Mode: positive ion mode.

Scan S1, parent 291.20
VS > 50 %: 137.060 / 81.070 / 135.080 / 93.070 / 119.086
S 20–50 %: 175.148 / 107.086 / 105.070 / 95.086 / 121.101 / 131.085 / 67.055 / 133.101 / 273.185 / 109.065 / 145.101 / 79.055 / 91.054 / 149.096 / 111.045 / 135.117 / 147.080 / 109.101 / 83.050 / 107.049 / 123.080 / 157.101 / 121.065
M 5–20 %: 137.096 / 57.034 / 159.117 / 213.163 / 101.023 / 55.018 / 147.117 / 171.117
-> Small ions: 91.054 C7H7+, 83.050 C5H7O+, 81.070 C6H9+, 79.055 C6H7+, 67.055 C5H7+, 57.034 C3H5O+, 55.018 C3H3O+. Commonly read as 91.054 (benzyl or tropylium), though other structures fit. No confident formula. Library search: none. Retention 4.6 min.

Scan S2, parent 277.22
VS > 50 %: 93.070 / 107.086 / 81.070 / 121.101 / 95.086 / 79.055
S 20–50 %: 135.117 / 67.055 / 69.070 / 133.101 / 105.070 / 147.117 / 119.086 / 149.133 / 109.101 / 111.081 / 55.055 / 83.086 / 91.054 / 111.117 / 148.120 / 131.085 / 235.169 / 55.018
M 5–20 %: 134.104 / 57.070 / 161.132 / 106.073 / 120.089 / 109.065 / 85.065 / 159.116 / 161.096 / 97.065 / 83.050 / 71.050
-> Small ions: 71.050 C4H7O+, 69.070 C5H9+, 67.055 C5H7+, 57.070 C4H9+, 55.055 C4H7+, 55.018 C3H3O+. No confident formula. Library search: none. Retention 4.5 min.

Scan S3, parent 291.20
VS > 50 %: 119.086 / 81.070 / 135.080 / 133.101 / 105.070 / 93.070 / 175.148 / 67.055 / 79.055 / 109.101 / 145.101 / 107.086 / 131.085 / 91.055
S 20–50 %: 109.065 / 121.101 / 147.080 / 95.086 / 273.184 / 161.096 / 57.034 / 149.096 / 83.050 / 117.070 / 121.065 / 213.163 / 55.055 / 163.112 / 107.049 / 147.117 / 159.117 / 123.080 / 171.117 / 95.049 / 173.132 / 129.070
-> Small ions: 91.055 C7H7+, 83.050 C5H7O+, 81.070 C6H9+, 79.055 C6H7+, 67.055 C5H7+, 57.034 C3H5O+, 55.055 C4H7+. Commonly read as 91.055 (benzyl or tropylium), though other structures fit. No confident formula. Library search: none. Retention 4.5 min.

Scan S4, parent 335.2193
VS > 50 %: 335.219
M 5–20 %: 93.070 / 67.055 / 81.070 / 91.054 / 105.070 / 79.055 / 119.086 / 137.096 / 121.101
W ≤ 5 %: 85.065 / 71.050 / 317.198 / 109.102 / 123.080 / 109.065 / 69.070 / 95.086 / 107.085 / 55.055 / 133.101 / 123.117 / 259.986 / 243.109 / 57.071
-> Small ions: 123.117 C9H15+, 123.080 C8H11O+, 119.086 C9H11+, 109.102 C8H13+, 109.065 C7H9O+, 107.085 C8H11+, 105.070 C8H9+, 95.086 C7H11+, 93.070 C7H9+, 91.054 C7H7+, 85.065 C5H9O+, 81.070 C6H9+, 79.055 C6H7+, 71.050 C4H7O+, 69.070 C5H9+, 67.055 C5H7+, 57.071 C4H9+. Commonly read as 91.054 (benzyl or tropylium), though other structures fit. No confident formula. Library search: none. Retention 4.6 min.

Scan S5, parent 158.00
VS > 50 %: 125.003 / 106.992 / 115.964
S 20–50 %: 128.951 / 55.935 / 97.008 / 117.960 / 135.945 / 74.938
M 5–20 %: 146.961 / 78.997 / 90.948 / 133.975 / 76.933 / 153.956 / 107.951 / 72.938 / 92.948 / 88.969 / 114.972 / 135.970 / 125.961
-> Reads as inorganic or metal-containing ion. Retention 4.6 min.

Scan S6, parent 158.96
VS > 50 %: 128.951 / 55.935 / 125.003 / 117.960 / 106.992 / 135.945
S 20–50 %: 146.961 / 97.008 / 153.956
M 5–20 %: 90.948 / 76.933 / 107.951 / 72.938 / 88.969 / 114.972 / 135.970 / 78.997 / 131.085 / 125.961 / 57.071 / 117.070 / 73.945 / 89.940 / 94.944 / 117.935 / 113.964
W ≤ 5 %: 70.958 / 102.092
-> Reads as inorganic or metal-containing ion. Retention 4.6 min.

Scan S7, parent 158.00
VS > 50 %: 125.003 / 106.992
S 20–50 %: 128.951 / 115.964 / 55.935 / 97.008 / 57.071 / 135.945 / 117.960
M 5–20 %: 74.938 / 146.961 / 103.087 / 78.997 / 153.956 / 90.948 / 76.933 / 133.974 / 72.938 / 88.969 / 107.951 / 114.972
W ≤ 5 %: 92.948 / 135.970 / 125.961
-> Reads as inorganic or metal-containing ion. Retention 4.5 min.

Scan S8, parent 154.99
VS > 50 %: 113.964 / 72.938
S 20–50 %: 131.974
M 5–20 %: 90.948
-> Reads as inorganic or metal-containing ion. Retention 4.6 min.

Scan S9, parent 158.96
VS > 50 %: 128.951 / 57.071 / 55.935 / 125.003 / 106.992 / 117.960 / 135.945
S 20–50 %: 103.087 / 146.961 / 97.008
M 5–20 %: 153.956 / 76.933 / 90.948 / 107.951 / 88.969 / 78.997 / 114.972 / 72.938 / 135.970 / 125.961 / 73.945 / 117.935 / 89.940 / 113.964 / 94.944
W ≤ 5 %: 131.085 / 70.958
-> Reads as inorganic or metal-containing ion. Retention 4.5 min.

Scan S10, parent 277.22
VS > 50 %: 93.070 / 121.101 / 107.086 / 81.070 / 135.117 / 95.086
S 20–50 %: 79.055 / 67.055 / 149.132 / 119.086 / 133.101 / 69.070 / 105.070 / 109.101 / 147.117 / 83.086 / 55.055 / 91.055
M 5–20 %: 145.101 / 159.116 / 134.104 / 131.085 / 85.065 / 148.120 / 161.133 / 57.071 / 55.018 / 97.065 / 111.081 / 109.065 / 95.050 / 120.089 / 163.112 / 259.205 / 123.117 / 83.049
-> Small ions: 69.070 C5H9+, 67.055 C5H7+, 57.071 C4H9+, 55.055 C4H7+, 55.018 C3H3O+. No confident formula. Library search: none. Retention 4.6 min.

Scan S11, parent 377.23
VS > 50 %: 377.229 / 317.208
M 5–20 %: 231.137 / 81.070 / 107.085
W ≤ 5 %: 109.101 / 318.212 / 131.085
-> Small ions: 109.101 C8H13+, 107.085 C8H11+, 81.070 C6H9+. No confident formula. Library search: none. Retention 4.6 min.

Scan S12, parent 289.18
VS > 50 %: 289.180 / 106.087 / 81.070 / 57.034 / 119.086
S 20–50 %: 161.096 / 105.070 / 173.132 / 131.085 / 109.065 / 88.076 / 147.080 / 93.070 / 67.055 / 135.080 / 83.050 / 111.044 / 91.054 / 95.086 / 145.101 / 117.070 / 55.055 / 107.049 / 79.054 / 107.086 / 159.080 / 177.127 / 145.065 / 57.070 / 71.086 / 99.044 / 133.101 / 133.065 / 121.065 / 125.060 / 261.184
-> Small ions: 173.132 C13H17+, 135.080 C9H11O+, 131.085 C10H11+, 125.060 C7H9O2+, 121.065 C8H9O+, 119.086 C9H11+, 117.070 C9H9+, 111.044 C6H7O2+, 109.065 C7H9O+, 107.086 C8H11+, 107.049 C7H7O+, 105.070 C8H9+, 99.044 C5H7O2+, 95.086 C7H11+, 93.070 C7H9+, 91.054 C7H7+, 88.076 C4H10NO+, 83.050 C5H7O+, 81.070 C6H9+, 79.054 C6H7+, 71.086 C5H11+, 67.055 C5H7+, 57.070 C4H9+, 57.034 C3H5O+, 55.055 C4H7+. Commonly read as 91.054 (benzyl or tropylium), though other structures fit. No confident formula. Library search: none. Retention 4.5 min.

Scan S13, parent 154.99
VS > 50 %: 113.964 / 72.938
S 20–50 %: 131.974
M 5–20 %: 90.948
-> Reads as inorganic or metal-containing ion. Retention 4.6 min.

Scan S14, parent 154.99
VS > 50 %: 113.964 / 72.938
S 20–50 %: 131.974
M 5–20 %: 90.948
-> Reads as inorganic or metal-containing ion. Retention 4.5 min.

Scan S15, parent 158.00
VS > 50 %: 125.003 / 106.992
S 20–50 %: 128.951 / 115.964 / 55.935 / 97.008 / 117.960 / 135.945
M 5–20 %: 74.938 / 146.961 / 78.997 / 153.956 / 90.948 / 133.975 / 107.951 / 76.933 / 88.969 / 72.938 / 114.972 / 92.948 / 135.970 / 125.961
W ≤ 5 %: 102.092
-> Reads as inorganic or metal-containing ion. Retention 4.5 min.

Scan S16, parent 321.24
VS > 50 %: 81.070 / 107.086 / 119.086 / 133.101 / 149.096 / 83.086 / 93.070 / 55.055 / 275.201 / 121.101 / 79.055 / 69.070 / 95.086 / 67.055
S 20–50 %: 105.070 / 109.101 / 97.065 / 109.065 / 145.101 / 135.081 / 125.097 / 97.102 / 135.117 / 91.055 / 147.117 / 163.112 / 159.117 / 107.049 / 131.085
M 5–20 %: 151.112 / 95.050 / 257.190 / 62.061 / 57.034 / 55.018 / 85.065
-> Small ions: 125.097 C8H13O+, 119.086 C9H11+, 109.101 C8H13+, 109.065 C7H9O+, 107.086 C8H11+, 107.049 C7H7O+, 105.070 C8H9+, 97.102 C7H13+, 97.065 C6H9O+, 95.086 C7H11+, 95.050 C6H7O+, 93.070 C7H9+, 91.055 C7H7+, 85.065 C5H9O+, 83.086 C6H11+, 81.070 C6H9+, 79.055 C6H7+, 69.070 C5H9+, 67.055 C5H7+, 62.061 C2H8NO+, 57.034 C3H5O+, 55.055 C4H7+, 55.018 C3H3O+. Commonly read as 91.055 (benzyl or tropylium), though other structures fit. No confident formula. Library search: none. Retention 4.5 min.

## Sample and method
Species: Euphorbiaceae
Instrument: Q-Exactive Plus
Preparation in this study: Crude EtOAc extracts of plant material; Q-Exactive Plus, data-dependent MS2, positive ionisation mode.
Extract: ethyl acetate
Material: plant crude extract
Setting: New Caledonia
Method: Q-Exactive Plus, ddMS2, positive mode
Project: New Caledonian Euphorbiaceae part1
MassIVE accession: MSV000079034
